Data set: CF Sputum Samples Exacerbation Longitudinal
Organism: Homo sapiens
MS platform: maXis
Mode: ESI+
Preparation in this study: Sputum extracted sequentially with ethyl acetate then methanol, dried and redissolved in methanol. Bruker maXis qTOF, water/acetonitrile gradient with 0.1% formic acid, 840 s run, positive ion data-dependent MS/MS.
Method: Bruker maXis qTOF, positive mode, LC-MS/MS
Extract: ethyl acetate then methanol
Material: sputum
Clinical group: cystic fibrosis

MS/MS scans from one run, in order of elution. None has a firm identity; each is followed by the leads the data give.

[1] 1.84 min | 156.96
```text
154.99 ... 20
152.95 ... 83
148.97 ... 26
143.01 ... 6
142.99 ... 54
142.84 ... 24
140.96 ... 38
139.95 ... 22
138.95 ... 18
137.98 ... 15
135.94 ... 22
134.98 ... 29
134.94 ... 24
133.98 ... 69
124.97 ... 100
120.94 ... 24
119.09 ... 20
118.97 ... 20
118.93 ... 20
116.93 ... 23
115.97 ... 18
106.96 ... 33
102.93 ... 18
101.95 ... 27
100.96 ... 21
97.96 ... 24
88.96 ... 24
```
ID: Likely inorganic or metal-containing ion.

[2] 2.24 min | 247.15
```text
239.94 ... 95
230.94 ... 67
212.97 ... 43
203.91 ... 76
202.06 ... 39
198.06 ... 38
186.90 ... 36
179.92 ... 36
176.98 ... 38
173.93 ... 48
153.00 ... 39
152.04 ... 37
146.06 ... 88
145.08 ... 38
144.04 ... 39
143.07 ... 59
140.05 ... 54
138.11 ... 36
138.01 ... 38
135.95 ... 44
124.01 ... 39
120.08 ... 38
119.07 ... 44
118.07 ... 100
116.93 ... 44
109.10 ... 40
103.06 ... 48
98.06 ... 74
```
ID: Tentative composition C14H19N2O2+. This ion alone may not settle the call.

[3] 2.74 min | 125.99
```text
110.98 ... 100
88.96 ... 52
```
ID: Likely inorganic or metal-containing ion. A better scan would help confirm this.

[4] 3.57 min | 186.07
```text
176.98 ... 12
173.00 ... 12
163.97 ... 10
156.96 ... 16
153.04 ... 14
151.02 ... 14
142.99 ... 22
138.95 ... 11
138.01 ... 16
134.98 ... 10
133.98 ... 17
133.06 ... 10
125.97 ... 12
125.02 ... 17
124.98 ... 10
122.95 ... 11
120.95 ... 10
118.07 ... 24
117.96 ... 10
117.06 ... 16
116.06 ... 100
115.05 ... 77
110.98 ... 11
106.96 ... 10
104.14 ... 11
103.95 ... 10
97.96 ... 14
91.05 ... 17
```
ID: Composition C9H13ClNO+; not identified further. This ion alone may not settle the call.

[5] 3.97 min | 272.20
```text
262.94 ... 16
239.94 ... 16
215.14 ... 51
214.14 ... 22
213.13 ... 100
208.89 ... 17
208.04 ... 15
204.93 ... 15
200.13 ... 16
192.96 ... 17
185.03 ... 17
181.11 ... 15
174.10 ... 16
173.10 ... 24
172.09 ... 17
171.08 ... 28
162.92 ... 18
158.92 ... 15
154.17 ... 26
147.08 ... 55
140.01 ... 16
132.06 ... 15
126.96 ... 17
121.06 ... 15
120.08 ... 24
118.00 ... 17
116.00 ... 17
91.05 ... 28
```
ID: Main product ions: 215.14 C15H19O+, 213.13 C15H17O+, 171.08 C12H11O+, 120.08 C8H10N+. Tentatively Dextromethorphan, COc1ccc2c(c1)C13CCCCC1C(C2)N(C)CC3 (C18H25NO, [M+H]+).

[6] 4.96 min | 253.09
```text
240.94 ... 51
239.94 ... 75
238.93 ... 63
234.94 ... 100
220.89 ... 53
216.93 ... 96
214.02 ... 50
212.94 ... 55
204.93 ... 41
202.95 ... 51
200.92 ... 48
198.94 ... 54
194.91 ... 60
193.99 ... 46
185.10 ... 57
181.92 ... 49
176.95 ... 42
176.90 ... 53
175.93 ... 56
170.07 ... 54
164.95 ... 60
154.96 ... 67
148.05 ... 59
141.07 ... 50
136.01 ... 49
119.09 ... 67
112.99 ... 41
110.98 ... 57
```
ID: Composition C14H14NaO3+; not identified further. This ion alone may not settle the call.

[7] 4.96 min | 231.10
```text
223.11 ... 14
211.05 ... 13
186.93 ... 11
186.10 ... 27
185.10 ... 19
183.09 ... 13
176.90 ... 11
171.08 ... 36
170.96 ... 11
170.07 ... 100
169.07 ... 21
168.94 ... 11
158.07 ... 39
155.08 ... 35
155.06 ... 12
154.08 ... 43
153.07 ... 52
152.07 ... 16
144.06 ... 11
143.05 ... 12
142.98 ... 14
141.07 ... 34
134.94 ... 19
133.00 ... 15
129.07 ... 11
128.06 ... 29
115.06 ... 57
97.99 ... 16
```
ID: Fragments: 185.10 C13H13O+, 169.07 C12H9O+, 143.05 C10H7O+, 115.06 C9H7+. Composition C14H15O3+; not identified further.

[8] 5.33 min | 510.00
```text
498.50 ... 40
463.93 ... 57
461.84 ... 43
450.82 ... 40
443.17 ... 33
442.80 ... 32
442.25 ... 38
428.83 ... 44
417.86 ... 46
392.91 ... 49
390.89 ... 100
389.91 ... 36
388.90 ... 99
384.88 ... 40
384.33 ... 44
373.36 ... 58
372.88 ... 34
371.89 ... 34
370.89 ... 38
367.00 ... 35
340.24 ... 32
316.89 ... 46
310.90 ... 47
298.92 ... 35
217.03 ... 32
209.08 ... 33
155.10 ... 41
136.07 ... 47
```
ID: Likely inorganic or metal-containing ion.

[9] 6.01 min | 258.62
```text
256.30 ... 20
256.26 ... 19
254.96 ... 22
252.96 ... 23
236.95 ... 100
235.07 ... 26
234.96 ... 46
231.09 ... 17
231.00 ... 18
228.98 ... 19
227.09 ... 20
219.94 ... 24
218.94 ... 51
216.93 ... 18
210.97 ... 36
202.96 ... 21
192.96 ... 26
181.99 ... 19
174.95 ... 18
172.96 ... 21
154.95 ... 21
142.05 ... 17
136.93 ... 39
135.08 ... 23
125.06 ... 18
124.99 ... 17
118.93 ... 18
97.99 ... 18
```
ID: Likely inorganic or metal-containing ion.

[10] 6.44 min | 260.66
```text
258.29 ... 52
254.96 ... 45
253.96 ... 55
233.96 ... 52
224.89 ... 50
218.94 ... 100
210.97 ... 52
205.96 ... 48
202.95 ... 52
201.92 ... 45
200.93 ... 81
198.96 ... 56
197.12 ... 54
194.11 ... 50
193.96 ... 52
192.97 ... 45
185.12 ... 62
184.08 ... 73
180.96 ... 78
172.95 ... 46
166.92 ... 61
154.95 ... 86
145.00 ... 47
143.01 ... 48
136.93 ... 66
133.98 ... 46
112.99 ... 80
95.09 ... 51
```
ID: Likely inorganic or metal-containing ion.

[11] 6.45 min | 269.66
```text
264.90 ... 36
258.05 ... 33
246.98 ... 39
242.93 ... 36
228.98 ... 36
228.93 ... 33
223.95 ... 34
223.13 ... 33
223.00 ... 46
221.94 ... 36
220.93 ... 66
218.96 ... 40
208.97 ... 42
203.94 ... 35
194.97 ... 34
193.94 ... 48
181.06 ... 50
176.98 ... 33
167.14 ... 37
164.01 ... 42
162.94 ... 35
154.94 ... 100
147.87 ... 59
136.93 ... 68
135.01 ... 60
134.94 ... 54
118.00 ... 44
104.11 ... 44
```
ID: Likely inorganic or metal-containing ion.

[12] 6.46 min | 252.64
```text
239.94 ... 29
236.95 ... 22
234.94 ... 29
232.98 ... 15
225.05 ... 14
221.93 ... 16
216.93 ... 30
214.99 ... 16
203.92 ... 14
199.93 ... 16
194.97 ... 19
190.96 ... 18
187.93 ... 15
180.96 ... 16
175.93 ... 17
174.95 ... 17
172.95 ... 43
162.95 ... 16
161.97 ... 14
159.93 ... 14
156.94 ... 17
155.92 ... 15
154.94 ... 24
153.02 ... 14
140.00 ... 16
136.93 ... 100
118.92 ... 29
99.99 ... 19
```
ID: Likely inorganic or metal-containing ion.

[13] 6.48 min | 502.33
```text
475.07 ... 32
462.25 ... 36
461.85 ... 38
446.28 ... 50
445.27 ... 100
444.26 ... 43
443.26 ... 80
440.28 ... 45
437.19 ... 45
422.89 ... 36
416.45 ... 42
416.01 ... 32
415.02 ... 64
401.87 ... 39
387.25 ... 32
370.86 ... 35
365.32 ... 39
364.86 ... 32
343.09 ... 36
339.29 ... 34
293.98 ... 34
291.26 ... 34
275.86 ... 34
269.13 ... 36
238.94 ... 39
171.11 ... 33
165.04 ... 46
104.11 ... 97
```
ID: Tentative composition C24H50NNaO6P+. This ion alone may not settle the call.

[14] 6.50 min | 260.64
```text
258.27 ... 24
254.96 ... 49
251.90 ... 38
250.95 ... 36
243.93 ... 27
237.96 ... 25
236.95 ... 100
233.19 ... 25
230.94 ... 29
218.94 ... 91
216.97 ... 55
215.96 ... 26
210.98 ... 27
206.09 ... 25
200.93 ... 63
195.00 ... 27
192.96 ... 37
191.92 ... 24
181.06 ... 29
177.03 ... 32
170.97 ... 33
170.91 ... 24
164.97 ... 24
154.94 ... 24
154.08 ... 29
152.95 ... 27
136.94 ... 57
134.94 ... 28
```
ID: Likely inorganic or metal-containing ion.

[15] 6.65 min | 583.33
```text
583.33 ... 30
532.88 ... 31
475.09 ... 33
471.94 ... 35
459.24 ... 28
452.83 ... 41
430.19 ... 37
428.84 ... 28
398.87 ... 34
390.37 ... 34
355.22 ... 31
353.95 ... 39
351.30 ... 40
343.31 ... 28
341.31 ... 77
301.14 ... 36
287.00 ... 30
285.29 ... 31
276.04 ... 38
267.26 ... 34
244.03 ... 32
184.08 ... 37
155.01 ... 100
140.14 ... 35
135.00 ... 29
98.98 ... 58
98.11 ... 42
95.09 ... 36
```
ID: Tentative composition C27H52O11P+. This ion alone may not settle the call.

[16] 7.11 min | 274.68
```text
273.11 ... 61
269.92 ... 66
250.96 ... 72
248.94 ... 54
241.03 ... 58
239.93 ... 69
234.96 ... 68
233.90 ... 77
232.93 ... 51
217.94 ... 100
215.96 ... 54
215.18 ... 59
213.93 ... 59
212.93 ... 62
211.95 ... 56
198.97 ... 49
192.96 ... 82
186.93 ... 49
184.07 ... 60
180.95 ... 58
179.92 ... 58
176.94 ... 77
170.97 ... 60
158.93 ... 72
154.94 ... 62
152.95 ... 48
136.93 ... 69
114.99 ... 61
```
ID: Likely inorganic or metal-containing ion.

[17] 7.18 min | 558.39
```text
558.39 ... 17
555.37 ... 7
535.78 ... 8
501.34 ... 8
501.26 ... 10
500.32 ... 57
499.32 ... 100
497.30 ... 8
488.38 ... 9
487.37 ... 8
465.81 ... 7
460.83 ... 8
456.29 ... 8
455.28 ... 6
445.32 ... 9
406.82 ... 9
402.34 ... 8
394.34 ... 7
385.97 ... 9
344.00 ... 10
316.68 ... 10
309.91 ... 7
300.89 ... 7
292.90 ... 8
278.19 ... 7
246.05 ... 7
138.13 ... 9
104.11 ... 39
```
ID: Fragments: 402.34 C26H44NO2+, 394.34 C24H44NO3+. Tentative composition C28H58NNaO6P+.

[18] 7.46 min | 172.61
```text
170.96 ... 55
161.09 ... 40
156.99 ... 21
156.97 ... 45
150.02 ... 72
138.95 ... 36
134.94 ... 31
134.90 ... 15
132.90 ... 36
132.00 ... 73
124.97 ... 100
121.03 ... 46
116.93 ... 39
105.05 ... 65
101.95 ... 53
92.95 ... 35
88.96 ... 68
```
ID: Likely inorganic or metal-containing ion.

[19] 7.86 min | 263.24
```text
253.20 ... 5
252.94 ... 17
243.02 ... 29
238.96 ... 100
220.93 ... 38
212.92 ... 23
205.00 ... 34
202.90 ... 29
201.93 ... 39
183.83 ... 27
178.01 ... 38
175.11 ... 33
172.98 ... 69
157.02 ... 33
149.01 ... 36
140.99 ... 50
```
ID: Tentative composition C18H31O+. This ion alone may not settle the call.
